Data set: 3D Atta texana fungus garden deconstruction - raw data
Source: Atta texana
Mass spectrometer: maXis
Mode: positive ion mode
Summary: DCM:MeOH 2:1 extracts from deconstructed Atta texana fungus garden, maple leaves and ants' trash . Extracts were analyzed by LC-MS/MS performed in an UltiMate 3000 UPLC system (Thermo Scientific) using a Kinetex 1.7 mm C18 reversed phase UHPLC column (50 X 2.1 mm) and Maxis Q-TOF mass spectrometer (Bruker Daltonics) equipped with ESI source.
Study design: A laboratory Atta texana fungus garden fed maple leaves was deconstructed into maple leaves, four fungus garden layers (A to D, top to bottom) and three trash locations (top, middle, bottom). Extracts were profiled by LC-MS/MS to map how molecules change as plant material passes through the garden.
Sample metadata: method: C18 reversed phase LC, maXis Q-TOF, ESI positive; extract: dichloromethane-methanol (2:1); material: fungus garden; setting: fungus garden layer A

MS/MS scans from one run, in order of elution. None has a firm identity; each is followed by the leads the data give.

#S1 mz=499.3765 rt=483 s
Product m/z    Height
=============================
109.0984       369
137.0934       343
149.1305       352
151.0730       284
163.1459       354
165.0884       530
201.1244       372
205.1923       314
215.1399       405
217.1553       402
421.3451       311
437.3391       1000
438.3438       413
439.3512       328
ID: Ion formula C32H51O4+; adduct and structure open. This scan alone may not settle the call. Some main peaks are unassigned, so the spectrum may be mixed.

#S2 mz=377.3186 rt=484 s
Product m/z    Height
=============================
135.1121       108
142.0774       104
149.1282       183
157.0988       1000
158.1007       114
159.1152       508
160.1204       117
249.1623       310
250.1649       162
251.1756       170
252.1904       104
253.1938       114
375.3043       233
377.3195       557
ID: Best ion formula, uncertain: C28H41+. This scan alone may not settle the call. Some main peaks are unassigned, so the spectrum may be mixed.

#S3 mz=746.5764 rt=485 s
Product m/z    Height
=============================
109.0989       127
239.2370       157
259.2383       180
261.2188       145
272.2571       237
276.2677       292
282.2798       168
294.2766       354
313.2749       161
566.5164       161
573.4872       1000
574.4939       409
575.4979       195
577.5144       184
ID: Ion formula C41H80NO10+; adduct and structure open. This scan alone may not settle the call.

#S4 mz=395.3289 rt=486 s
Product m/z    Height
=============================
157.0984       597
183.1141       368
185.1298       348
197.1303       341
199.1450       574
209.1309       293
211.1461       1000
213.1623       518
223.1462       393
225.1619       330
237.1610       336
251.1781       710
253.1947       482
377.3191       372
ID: Best ion formula, uncertain: C28H43O+. This ion alone may not settle the call.

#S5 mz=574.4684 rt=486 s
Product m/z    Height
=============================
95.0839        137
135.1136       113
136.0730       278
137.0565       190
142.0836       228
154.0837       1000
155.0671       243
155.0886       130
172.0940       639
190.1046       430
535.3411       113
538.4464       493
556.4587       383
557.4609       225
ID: Precursor loses H2O to 556.4587, 2 H2O to 538.4464. Formula: undetermined. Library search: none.

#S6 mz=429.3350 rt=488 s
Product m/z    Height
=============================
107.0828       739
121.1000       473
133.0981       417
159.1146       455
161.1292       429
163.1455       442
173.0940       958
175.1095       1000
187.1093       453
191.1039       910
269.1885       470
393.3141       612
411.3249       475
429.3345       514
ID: Ion formula C28H45O3+; adduct and structure open. This scan alone may not settle the call. Some main peaks are unassigned, so the spectrum may be mixed.

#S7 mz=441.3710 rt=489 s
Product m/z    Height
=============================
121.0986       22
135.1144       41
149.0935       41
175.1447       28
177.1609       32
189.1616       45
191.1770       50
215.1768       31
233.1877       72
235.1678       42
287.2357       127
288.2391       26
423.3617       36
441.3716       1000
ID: Best ion formula, uncertain: C30H49O2+. This scan alone may not settle the call.

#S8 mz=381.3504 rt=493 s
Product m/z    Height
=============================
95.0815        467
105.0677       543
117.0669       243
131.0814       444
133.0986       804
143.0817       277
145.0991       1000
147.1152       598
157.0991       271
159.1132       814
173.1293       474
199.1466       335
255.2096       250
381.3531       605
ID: Best ion formula, uncertain: C28H45+. This spectrum alone may not be enough to confirm it. Some main peaks are unassigned, so the spectrum may be mixed.

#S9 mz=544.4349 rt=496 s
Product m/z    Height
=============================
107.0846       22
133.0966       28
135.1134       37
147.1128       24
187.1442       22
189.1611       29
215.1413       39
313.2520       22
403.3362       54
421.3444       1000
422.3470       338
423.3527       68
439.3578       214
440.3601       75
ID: C34H58NO4+; most likely C34H54O4 as [M+NH4]+. No structure assigned. Some main peaks are unassigned, so the spectrum may be mixed.

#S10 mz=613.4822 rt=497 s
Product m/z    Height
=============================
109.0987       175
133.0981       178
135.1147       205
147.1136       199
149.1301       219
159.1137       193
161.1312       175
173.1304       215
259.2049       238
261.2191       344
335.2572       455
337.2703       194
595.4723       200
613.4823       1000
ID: Ion formula C39H65O5+; adduct and structure open. This scan alone may not settle the call.

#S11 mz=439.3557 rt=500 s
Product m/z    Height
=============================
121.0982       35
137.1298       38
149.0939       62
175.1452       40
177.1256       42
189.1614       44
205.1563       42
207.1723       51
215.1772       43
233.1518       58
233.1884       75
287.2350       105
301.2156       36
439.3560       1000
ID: Ion formula C30H47O2+; adduct and structure open. This scan alone may not settle the call.

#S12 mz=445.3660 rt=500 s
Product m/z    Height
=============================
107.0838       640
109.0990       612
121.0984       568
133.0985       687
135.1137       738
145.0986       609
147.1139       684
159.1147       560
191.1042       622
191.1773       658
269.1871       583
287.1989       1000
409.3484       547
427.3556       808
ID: C29H49O3+; most likely C29H48O3 as [M+H]+. No structure assigned. Some main peaks are unassigned, so the spectrum may be mixed.

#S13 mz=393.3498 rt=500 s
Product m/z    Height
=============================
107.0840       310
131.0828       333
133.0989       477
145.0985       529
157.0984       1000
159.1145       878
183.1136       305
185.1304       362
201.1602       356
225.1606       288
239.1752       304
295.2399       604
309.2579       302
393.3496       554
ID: Best ion formula, uncertain: C29H45+. This scan alone may not settle the call. Some main peaks are unassigned, so the spectrum may be mixed.

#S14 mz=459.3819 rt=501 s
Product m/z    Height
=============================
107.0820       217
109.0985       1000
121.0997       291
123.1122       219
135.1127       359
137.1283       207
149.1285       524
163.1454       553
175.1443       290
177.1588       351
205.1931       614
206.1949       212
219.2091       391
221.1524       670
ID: Best ion formula, uncertain: C30H51O3+. This ion alone may not settle the call. Some main peaks are unassigned, so the spectrum may be mixed.

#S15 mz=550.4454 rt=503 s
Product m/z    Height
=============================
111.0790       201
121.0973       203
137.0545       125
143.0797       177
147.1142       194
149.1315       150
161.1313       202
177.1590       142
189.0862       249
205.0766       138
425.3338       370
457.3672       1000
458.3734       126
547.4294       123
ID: Best ion formula, uncertain: C33H60NO5+.
